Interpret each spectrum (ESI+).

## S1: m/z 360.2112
**Strong, above 50% of base peak** 86.0964 [C5H12N+]	229.1174 [C10H17N2O4+]
**Medium, 15-50%** 70.0649 [C4H8N+]	245.1293 [C14H17N2O2+]	247.1288 [C10H19N2O5+]	201.1236 [C9H17N2O3+]	120.0804 [C8H10N+]	360.2118 [C16H30N3O6+ (precursor)]	217.1350
**Weak, below 15%** 132.1016 [C6H14NO2+]	116.0702 [C5H10NO2+]	263.1394 [C14H19N2O3+ (C2H11NO3 lost)]	183.1122 [C9H15N2O2+]
Assignment: Tentatively Leu-Asp-Ile, CCC(C)C(NC(=O)C(CC(=O)O)NC(=O)C(N)CC(C)C)C(=O)O or a related isomer (C16H29N3O6, [M+H]+). Estimated probability 0.51. RT = 5.4 min.
Chance of each structure for C16H29N3O6 [M+H]+: Ile-Asp-Ile, CCC(C)C(N)C(=O)NC(CC(=O)O)C(=O)NC(C(=O)O)C(C)CC (0.13); Leu-Asp-Ile, CCC(C)C(NC(=O)C(CC(=O)O)NC(=O)C(N)CC(C)C)C(=O)O (0.08); Ile-Asp-Leu, CCC(C)C(N)C(=O)NC(CC(=O)O)C(=O)NC(CC(C)C)C(=O)O (0.06); Leu-Asp-Leu, CC(C)CC(N)C(=O)NC(CC(=O)O)C(=O)NC(CC(C)C)C(=O)O (0.06); none of these (0.67)

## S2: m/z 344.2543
**Strong, above 50% of base peak** 86.0965 [C5H12N+]	213.1607 [C11H21N2O2+]
**Medium, 15-50%** 185.1656 [C10H21N2O+]	70.0649 [C4H8N+]	72.0808 [C4H10N+]	229.1551 [C11H21N2O3+]
**Weak, below 15%** 231.1716	342.2382	214.1623	120.0813 [C8H10N+]	230.1583	116.0705 [C5H10NO2+]	84.0806 [C5H10N+]	129.1029 [C6H13N2O+]
Assignment: Tentatively Val-Leu-Ile, CCC(C)C(NC(=O)C(CC(C)C)NC(=O)C(N)C(C)C)C(=O)O or a related isomer (C17H33N3O4, [M+H]+). Class: Polypeptides. Estimated probability 0.51. RT = 5.8 min.
Chance of each structure for C17H33N3O4 [M+H]+: Val-Ile-Ile, CCC(C)C(NC(=O)C(NC(=O)C(N)C(C)C)C(C)CC)C(=O)O (0.06); Val-Ile-Leu, CCC(C)C(NC(=O)C(N)C(C)C)C(=O)NC(CC(C)C)C(=O)O (0.04); Val-Leu-Ile, CCC(C)C(NC(=O)C(CC(C)C)NC(=O)C(N)C(C)C)C(=O)O (0.03); none of these (0.87)

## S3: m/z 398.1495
**Strong, above 50% of base peak** 182.0494 [C6H8N5S+]	266.1070 [C11H16N5OS+]
**Medium, 15-50%** 398.1494 [C16H24N5O5S+ (precursor)]	248.0965 [C11H14N5S+]
**Weak, below 15%** 267.1100	183.0511	231.0696
Assignment: [M+H]+ of C16H23N5O5S; best candidate, uncertain: 2-Methylthioribosyl-trans-zeatin, CSc1nc(NCC=C(C)CO)c2ncn(C3OC(CO)C(O)C3O)c2n1. Estimated probability 0.69. RT = 6.5 min.
Chance of each structure for C16H23N5O5S [M+H]+: 2-Methylthioribosyl-trans-zeatin, CSc1nc(NCC=C(C)CO)c2ncn(C3OC(CO)C(O)C3O)c2n1 (0.69); none of these (0.31)

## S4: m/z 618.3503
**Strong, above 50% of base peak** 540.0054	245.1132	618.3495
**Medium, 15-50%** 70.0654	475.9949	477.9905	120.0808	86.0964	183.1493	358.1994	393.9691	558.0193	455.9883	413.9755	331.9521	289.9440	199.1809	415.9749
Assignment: Ion formula C31H48N5O8+; adduct and structure open. This scan alone may not settle the call. Some main peaks are unassigned, so the spectrum may be mixed. RT = 6.7 min

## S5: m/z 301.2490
**Strong, above 50% of base peak** 84.0808 [C5H10N+]	301.2486 [C16H33N2O3+ (precursor)]
**Medium, 15-50%** 129.1023 [C6H13N2O+]	130.0861 [C6H12NO2+]
**Weak, below 15%** 147.1133 [C6H15N2O2+]	95.0856 [C7H11+]	85.0842	85.1012	81.0701	283.2396
Assignment: [M+H]+ of C16H32N2O3; best candidate, uncertain: Lys-C10:0, CCCCCCCCCC(=O)NC(CCCCN)C(=O)O. Estimated probability 0.56. RT = 8.4 min.
Chance of each structure for C16H32N2O3 [M+H]+: Lys-C10:0, CCCCCCCCCC(=O)NC(CCCCN)C(=O)O (0.56); none of these (0.44)

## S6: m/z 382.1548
**Strong, above 50% of base peak** 182.0495 [C6H8N5S+]
**Medium, 15-50%** 382.1536 [C16H24N5O4S+ (precursor)]	250.1122 [C11H16N5S+ (*n1cnc2c(NCC=C(C)C)nc(SC)nc21)]	194.0496 [C7H8N5S+]
**Weak, below 15%** 183.0513	251.1125	134.0466
Assignment: [M+H]+ of C16H23N5O4S, probably CSc1nc(NCC=C(C)C)c2ncn(C3OC(CO)C(O)C3O)c2n1. Class: Purine nucleosides. Estimated probability 0.77. RT = 8.6 min.
Chance of each structure for C16H23N5O4S [M+H]+: CSc1nc(NCC=C(C)C)c2ncn(C3OC(CO)C(O)C3O)c2n1 (0.77); none of these (0.23)

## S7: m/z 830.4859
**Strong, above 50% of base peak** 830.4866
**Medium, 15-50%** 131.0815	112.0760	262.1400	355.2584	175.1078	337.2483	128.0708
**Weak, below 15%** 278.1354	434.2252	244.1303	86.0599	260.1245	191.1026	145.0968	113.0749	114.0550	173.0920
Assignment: Fragments with one fitting formula: 173.0920 C7H13N2O3+, 145.0968 C6H13N2O2+, 131.0815 C5H11N2O2+, 128.0708 C6H10NO2+, 114.0550 C5H8NO2+, 112.0760 C6H10NO+, 86.0599 C4H8NO+. RT = 9.9 min

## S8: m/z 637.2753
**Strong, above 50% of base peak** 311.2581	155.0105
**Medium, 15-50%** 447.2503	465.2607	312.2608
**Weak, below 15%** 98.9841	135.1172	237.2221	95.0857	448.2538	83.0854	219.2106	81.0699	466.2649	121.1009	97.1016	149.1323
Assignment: Fragments with one fitting formula: 135.1172 C10H15+, 95.0857 C7H11+, 83.0854 C6H11+, 81.0699 C6H9+. RT = 10.1 min

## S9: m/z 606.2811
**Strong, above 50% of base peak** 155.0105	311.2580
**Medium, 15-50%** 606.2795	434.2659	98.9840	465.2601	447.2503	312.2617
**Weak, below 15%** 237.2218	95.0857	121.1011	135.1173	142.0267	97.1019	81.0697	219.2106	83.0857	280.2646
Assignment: Precursor loses C2H8NO4P to 465.2601. Fragments with one fitting formula: 135.1173 C10H15+, 121.1011 C9H13+, 97.1019 C7H13+, 95.0857 C7H11+, 83.0857 C6H11+, 81.0697 C6H9+. RT = 10.3 min

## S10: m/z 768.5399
**Strong, above 50% of base peak** 376.2596 [C21H34N3O3+]	398.2418
**Medium, 15-50%** 393.2862 [C21H37N4O3+]	377.2630
**Weak, below 15%** 394.2870
Assignment: Tentative composition C42H70N7O6+. This ion alone may not settle the call. Estimated probability 0.56. RT = 10.6 min

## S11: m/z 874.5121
**Strong, above 50% of base peak** 874.5110 [C40H72N7O14+ (precursor)]	131.0816 [C5H11N2O2+]
**Medium, 15-50%** 278.1348 [C10H20N3O6+]	383.2903	365.2803 [C21H37N2O3+]	128.0704 [C6H10NO2+]	260.1239 [C10H18N3O5+]	450.2201	191.1030 [C7H15N2O4+]	86.0601 [C4H8NO+]	145.0970 [C6H13N2O2+]
**Weak, below 15%** 173.0921 [C7H13N2O3+]	114.0552 [C5H8NO2+]	232.1295 [C9H18N3O4+]	425.3011	127.0865 [C6H11N2O+]	432.2100 [C17H30N5O8+]	366.2844
Assignment: Tentative composition C40H72N7O14+. Estimated probability 0.59. RT = 10.8 min.
Chance of each structure for C40H71N7O14 [M+H]+: CCCCCCC=CCCCCCC(O)CC(=O)NC(CCCN(O)C(C)=O)C(=O)NC(CCCN(O)C(C)=O)C(=O)NC(CO)C(=O)NC(CCCN(O)C(C)=O)C(=O)O (in silico) (0.12); none of these (0.88)

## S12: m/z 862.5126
**Strong, above 50% of base peak** 862.5121 [C39H72N7O14+ (precursor)]
**Medium, 15-50%** 131.0816 [C5H11N2O2+]	353.2799 [C20H37N2O3+]	278.1347 [C10H20N3O6+]	371.2906	450.2197	260.1244	128.0706 [C6H10NO2+]	191.1028 [C7H15N2O4+]	86.0599 [C4H8NO+]	145.0973 [C6H13N2O2+]
**Weak, below 15%** 413.3012	173.0921 [C7H13N2O3+]	432.2095	127.0866 [C6H11N2O+]	232.1295 [C9H18N3O4+]	372.2939	354.2838
Assignment: Ion C39H72N7O14+, likely [M+H]+ of C39H71N7O14; structure open. Estimated probability 0.82. RT = 10.9 min.
Chance of each structure for C39H71N7O14 [M+H]+: CCCCCCCCCCCCC(O)CC(=O)NC(CCCN(O)C(C)=O)C(=O)NC(CCCN(O)C(C)=O)C(=O)NC(CO)C(=O)NC(CCCN(O)C(C)=O)C(=O)O (in silico) (0.15); none of these (0.85)

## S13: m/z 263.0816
**Strong, above 50% of base peak** 167.0602 [C11H7N2+ (C5H4O2 lost)]
**Medium, 15-50%** 263.0815 [C16H11N2O2+ (precursor)]	185.0709
**Weak, below 15%** 168.0637	140.0495 [C10H6N+]	213.0659 [C12H9N2O2+ (C4H2 lost)]	195.0549 [C12H7N2O+ (C4H4O lost)]	186.0746
Assignment: [M+H]+ of C16H10N2O2; best candidate, uncertain: furan-2-yl(9H-pyrido[3,4-b]indol-1-yl)methanone, O=C(c1ccco1)c1nccc2c1[nH]c1ccccc12. Estimated probability 0.66. RT = 11.2 min.
Chance of each structure for C16H10N2O2 [M+H]+: furan-2-yl(9H-pyrido[3,4-b]indol-1-yl)methanone, O=C(c1ccco1)c1nccc2c1[nH]c1ccccc12 (0.66); furan-2-yl(pyrrolo[1,2-a]quinoxalin-4-yl)methanone, O=C(c1ccco1)c1nc2ccccc2n2cccc12 (0.03); none of these (0.31)

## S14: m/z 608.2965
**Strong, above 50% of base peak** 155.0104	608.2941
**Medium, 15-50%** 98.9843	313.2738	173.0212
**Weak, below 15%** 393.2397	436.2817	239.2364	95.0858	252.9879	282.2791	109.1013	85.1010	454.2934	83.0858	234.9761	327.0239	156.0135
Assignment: Fragments with one fitting formula: 109.1013 C8H13+, 95.0858 C7H11+, 85.1010 C6H13+. Ranked ion formulas (unconfirmed): C29H48NNaO9P+ (score 0.11, explains 100%). RT = 11.2 min

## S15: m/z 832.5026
**Strong, above 50% of base peak** 832.5014 [C38H70N7O13+ (precursor)]	341.2798 [C19H37N2O3+]
**Medium, 15-50%** 131.0815 [C5H11N2O2+]	278.1346 [C10H20N3O6+]	128.0708 [C6H10NO2+]	86.0600 [C4H8NO+]	191.1027 [C7H15N2O4+]	260.1246	450.2191	145.0968 [C6H13N2O2+]	114.0547 [C5H8NO2+]
**Weak, below 15%** 342.2832	127.0863 [C6H11N2O+]	232.1294 [C9H18N3O4+]	173.0925 [C7H13N2O3+]	383.2912	113.0710 [C5H9N2O+]	432.2109
Assignment: Likely CCCCCCCCCCCCCC(=O)NC(CCCN(O)C(C)=O)C(=O)NC(CCCN(O)C(C)=O)C(=O)NC(CO)C(=O)NC(CCCN(O)C(C)=O)C(=O)O or a close isomer (C38H69N7O13, [M+H]+). Class: Carboxylic acids and derivatives. Estimated probability 0.76. RT = 11.2 min.
Chance of each structure for C38H69N7O13 [M+H]+: CCCCCCCCCCCCCC(=O)NC(CCCN(O)C(C)=O)C(=O)NC(CCCN(O)C(C)=O)C(=O)NC(CO)C(=O)NC(CCCN(O)C(C)=O)C(=O)O (0.76); none of these (0.24)

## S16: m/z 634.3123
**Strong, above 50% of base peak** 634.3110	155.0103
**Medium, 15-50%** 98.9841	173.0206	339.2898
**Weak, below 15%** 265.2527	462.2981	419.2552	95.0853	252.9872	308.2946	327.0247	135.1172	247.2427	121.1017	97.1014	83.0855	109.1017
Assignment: Ranked ion formulas (unconfirmed): C26H54NO12P2+ (score 0.56, explains 100%); C31H50NNaO9P+ (score 0.09, explains 100%). If right, neutral C26H53NO12P2, [M+H]+. Under C26H54NO12P2+: peaks explained: 462.2981 C23H45NO6P+, 419.2552 C21H40O6P+, 339.2898 C21H39O3+, 327.0247 C6H17O11P2+, 308.2946 C20H38NO+, 265.2527 C18H33O+, 252.9872 C3H11O9P2+, 247.2427 C18H31+, 173.0206 C3H10O6P+, 155.0103 C3H8O5P+, 135.1172 C10H15+, 121.1017 C9H13+, 109.1017 C8H13+, 98.9841 H4O4P+, 97.1014 C7H13+, 95.0853 C7H11+, 83.0855 C6H11+. RT = 11.4 min

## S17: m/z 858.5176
**Strong, above 50% of base peak** 858.5169 [C40H72N7O13+ (precursor)]	367.2953 [C21H39N2O3+]	278.1351
**Medium, 15-50%** 131.0816 [C5H11N2O2+]	260.1241 [C10H18N3O5+]	128.0707 [C6H10NO2+]	450.2195	191.1026 [C7H15N2O4+]	86.0599 [C4H8NO+]	145.0973 [C6H13N2O2+]	114.0548 [C5H8NO2+]	368.2989
**Weak, below 15%** 127.0867 [C6H11N2O+]	232.1290 [C9H18N3O4+]	112.0758 [C6H10NO+]	173.0921 [C7H13N2O3+]	432.2090	113.0714 [C5H9N2O+]
Assignment: Ion C40H72N7O13+, likely [M+H]+ of C40H71N7O13; structure open. Class: Carboxylic acids and derivatives. Estimated probability 0.90. RT = 11.6 min.
Chance of each structure for C40H71N7O13 [M+H]+: CCCCCCC=CCCCCCCCC(=O)NC(CCCN(O)C(C)=O)C(=O)NC(CCCN(O)C(C)=O)C(=O)NC(CO)C(=O)NC(CCCN(O)C(C)=O)C(=O)O (in silico) (0.21); none of these (0.79)

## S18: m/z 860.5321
**Strong, above 50% of base peak** 369.3129 [C21H41N2O3+]	278.1359	131.0821 [C5H11N2O2+]
**Medium, 15-50%** 86.0604 [C4H8NO+]	260.1252	128.0712 [C6H10NO2+]	191.1035	450.2213	370.3161	145.0977 [C6H13N2O2+]	114.0554 [C5H8NO2+]	860.5326 [C40H74N7O13+ (precursor)]	232.1302	432.2108
**Weak, below 15%** 127.0869 [C6H11N2O+]	173.0927 [C7H13N2O3+]	113.0714 [C5H9N2O+]	411.3237
Assignment: Tentative composition C40H74N7O13+. Estimated probability 0.85. RT = 12.3 min

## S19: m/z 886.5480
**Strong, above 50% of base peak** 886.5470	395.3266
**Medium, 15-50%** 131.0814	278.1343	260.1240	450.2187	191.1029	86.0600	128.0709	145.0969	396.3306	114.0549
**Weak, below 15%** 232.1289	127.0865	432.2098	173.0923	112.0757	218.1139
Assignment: Fragments with one fitting formula: 173.0923 C7H13N2O3+, 145.0969 C6H13N2O2+, 131.0814 C5H11N2O2+, 128.0709 C6H10NO2+, 127.0865 C6H11N2O+, 114.0549 C5H8NO2+, 112.0757 C6H10NO+, 86.0600 C4H8NO+. RT = 12.6 min

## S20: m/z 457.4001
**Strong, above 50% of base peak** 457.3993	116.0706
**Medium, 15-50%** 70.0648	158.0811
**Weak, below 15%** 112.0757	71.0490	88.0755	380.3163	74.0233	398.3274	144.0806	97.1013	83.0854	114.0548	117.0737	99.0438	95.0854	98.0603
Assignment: Ranked ion formulas (unconfirmed): C26H53N2O4+ (score 0.60, explains 96%). If right, neutral C26H52N2O4, [M+H]+. Under C26H53N2O4+: peaks explained: 398.3274 C23H44NO4+, 380.3163 C23H42NO3+, 158.0811 C7H12NO3+, 144.0806 C10H10N+, 116.0706 C5H10NO2+, 114.0548 C5H8NO2+, 112.0757 C6H10NO+, 99.0438 C5H7O2+, 97.1013 C7H13+, 88.0755 C4H10NO+, 83.0854 C6H11+, 74.0233 C2H4NO2+, 71.0490 C4H7O+, 70.0648 C4H8N+. RT = 12.9 min

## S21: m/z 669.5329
**Strong, above 50% of base peak** 335.2692 [C20H35N2O2+]
**Medium, 15-50%** 129.1022 [C6H13N2O+]	336.2729
**Weak, below 15%** 317.2596 [C20H33N2O+]	207.1747 [C14H23O+]	84.0809 [C5H10N+]	95.0854 [C7H11+]	357.2508 [C17H33N4O4+]	112.0754	318.2630	109.1005
Assignment: Tentative composition C40H69N4O4+. Class: Carboxylic acids and derivatives. Estimated probability 0.74. RT = 13.1 min

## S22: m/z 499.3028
**Strong, above 50% of base peak** 327.2891 [C20H39O3+]
**Medium, 15-50%** 328.2922
**Weak, below 15%** 98.9840 [H4O4P+]	155.0103 [C3H8O5P+]	95.0857 [C7H11+]	85.1010 [C6H13+]	463.2823 [C23H44O7P+ (2 H2O lost)]	173.0216	71.0861
Assignment: A weak lead: LPG 17:0, C23H47O9P, [M+H]+. Estimated probability 0.96. RT = 13.2 min

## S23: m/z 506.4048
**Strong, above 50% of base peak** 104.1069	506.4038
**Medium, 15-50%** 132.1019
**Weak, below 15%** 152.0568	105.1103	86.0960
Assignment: Fragments with one fitting formula: 132.1019 C6H14NO2+, 104.1069 C5H14NO+. Often a marker: 104.1069 (choline); isomers are possible. Ranked ion formulas (unconfirmed): C27H56NO7+ (score 0.76, explains 75%). RT = 13.3 min

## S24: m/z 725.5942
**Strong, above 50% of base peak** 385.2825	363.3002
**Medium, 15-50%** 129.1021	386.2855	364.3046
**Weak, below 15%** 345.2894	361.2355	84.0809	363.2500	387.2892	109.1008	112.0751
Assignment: The ion at 363.3002 would be the monomer if this is a proton-bound dimer. Fragments with one fitting formula: 129.1021 C6H13N2O+, 84.0809 C5H10N+. RT = 14.6 min

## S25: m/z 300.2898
**Strong, above 50% of base peak** 300.2893 [C18H38NO2+ (precursor)]
**Medium, 15-50%** 283.2632 [C18H35O2+ (NH3 lost)]
**Weak, below 15%** 95.0856 [C7H11+]	282.2787 [C18H36NO+ (H2O lost)]	81.0701 [C6H9+]	85.1013 [C6H13+]	71.0860 [C5H11+]	109.1016 [C8H13+]	83.0855 [C6H11+]	67.0544 [C5H7+]	123.1170 [C9H15+]	97.1008 [C7H13+]	284.2682	177.1625	239.2371 [C16H31O+ (C2H7NO lost)]	79.0538 [C6H7+]
Assignment: Likely Palmitoylethanolamide, CCCCCCCCCCCCCCCC(=O)NCCO or a close isomer (C18H37NO2, [M+H]+). Class: Organonitrogen compounds. Estimated probability 0.75. RT = 14.6 min.
Chance of each structure for C18H37NO2 [M+H]+: Palmitoylethanolamide, CCCCCCCCCCCCCCCC(=O)NCCO (0.75); 2-aminoethyl hexadecanoate, CCCCCCCCCCCCCCCC(=O)OCCN (0.04); none of these (0.21)

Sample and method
Sample origin: Vibrio coralliilyticus
MS platform: impact II
Extract: dried (lyophilized) material
Material: bacterial culture from coral isolate
MassIVE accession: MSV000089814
